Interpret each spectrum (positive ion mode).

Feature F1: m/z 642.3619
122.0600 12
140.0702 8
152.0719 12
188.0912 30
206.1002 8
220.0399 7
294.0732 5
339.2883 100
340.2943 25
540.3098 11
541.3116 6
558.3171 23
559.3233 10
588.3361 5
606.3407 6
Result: Low-mass fragments fit 140.0702 C7H10NO2+, 122.0600 C7H8NO+. RT = 419 s

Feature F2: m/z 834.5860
117.0917 8 C6H13O2+
186.1230 7
351.2229 7
380.2455 5
380.7456 5
389.2541 5 C20H37O7+
409.2657 10
438.2857 13 C24H40NO6+
438.7863 5
467.3121 10 C23H48O7P+
467.8086 7
496.3276 14 C27H46NO7+
505.3346 7
525.3531 14 C26H54O8P+
525.8468 5
554.3729 9
554.8743 6
563.3773 5
577.5199 100 C37H69O4+
578.5227 32
583.9003 6
641.4370 5 C32H66O10P+
Result: C44H85NO11P+; most likely C44H84NO11P as [M+H]+. No structure assigned. RT = 591 s.
Ranked candidates for C44H84NO11P [M+H]+: 13% CCCCCCCCC=CCCCCCCCC(=O)OCC(COP(=O)(O)OCCNC(=O)COCCOC)OC(=O)CCCCCCCCCCCCCCC | 7% CCCCCCCCC=CCCCCCCCC(=O)OC(COC(=O)CCCCCCCCCCCCCCC)COP(=O)(O)OCCNC(=O)OC(C)(C)CO (in silico) | 80% none of these

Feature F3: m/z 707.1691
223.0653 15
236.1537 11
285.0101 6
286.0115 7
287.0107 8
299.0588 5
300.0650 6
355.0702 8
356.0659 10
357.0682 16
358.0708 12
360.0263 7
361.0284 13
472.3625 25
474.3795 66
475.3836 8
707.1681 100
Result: Likely siloxane background ion. This scan alone may not settle the call. RT = 604 s

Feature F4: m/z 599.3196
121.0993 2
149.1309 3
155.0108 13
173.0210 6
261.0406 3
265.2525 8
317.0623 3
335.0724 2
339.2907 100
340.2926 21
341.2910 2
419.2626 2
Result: The ion is C27H52O12P+. This scan alone may not settle the call. RT = 415 s

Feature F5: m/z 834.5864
117.0898 7
123.1183 6
186.1245 5
265.2551 4
409.2668 7
438.2918 8
447.2916 6
467.3121 11 C23H48O7P+
467.8107 5
496.3314 11 C28H49O5P+•
496.8360 6
505.3364 5
525.3517 6
554.3688 7 C30H52NO8+
577.5205 100 C37H69O4+
578.5225 27
579.5284 5
583.3911 7
612.4185 5
612.9125 5
641.4303 5
795.5459 5
Result: Ion formula probably C44H85NO11P+. RT = 588 s

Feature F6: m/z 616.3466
122.0596 10 C7H8NO+
152.0682 10
188.0900 24
189.0940 7
206.1022 8 C8H16NO5+
220.0411 9
294.0716 6
313.2733 100 C19H37O3+
314.2798 19
393.9636 10
413.9765 6
415.9710 12
455.9845 8
475.9931 14
477.9867 14
514.2993 14 C26H44NO9+
515.2943 7
532.3024 30 C26H47NO8P+ loss of CH8O4
533.3134 11
540.0075 26
558.0231 12
580.3315 7
Result: C27H55NO12P+; most likely C27H54NO12P as [M+H]+. No structure assigned. This scan alone may not settle the call. RT = 410 s.
Ranked candidates for C27H54NO12P [M+H]+: 18% CCCCCCCCCCCCCCCC(=O)OCC(O)COP(=O)(O)OCCNCC1(O)OCC(O)C(O)C1O | 8% CCCCCCCCCCCCCCCC(=O)OC(CO)COP(=O)(O)OCCNCC1(O)OCC(O)C(O)C1O | 74% none of these

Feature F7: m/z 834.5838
117.0897 8
175.1321 8 C9H19O3+
233.1730 7
239.2366 6 C16H31O+
380.2432 6 C21H34NO5+
389.2495 6
409.2621 9
438.2871 11 C25H43O4P+•
447.2918 6
467.3097 13
496.3281 15 C27H46NO7+
496.8317 8
505.3324 6
525.3549 9 C26H54O8P+
554.3690 15 C30H52NO8+
554.8725 6
577.5204 100 C37H69O4+
578.5210 30
583.8911 6
612.4183 7
621.4229 7
679.4615 6
Result: C44H85NO11P+; most likely C44H84NO11P as [M+H]+. No structure assigned. RT = 592 s.
Ranked candidates for C44H84NO11P [M+H]+: 13% CCCCCCCCC=CCCCCCCCC(=O)OCC(COP(=O)(O)OCCNC(=O)COCCOC)OC(=O)CCCCCCCCCCCCCCC | 7% CCCCCCCCC=CCCCCCCCC(=O)OC(COC(=O)CCCCCCCCCCCCCCC)COP(=O)(O)OCCNC(=O)OC(C)(C)CO (in silico) | 80% none of these

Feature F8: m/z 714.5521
233.2255 3
236.1485 4
245.2271 4
250.2533 12 C17H32N+
262.2531 100 C18H32N+
263.2564 19
272.2586 6 C16H34NO2+
280.2643 14
472.3608 2
474.3765 7 C26H52NO6+
475.3862 7
504.4749 5 C33H62NO2+
516.4769 20 C34H62NO2+
517.4768 7 C38H61+
518.4907 6 C34H64NO2+
534.4891 19 C34H64NO3+
535.4896 7
696.5383 4
697.5462 2
710.5925 3
711.5944 22
712.6042 9
Result: A weak lead: HexCer 34:2;O3, C40H75NO9, [M+H]+. RT = 597 s

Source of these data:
Source given for the study: food metagenome
Instrument: maXis
Preparation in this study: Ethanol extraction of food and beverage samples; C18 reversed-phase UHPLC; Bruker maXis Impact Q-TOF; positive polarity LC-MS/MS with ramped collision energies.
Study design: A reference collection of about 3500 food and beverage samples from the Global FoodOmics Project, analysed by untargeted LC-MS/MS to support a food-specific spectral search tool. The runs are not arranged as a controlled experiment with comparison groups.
Extract: ethanol
Method: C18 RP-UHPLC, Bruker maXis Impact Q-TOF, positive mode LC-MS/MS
Material: food and beverage
Study: Global Foodomics dataset 3500
